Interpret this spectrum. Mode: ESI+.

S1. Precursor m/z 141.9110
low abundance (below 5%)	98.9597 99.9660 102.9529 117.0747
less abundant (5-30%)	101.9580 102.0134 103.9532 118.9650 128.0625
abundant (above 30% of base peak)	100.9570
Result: Reads as inorganic or metal-containing ion. A better scan would help confirm this. Estimated probability 0.78. Retention time: 9.0 min.

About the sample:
Species: Lecanicillium psalliotae
Acquired on: Xevo TQ MS
Sample: strain: H35; medium: oats
Dataset: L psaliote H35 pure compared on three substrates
Keywords: Hyperparasite fungi
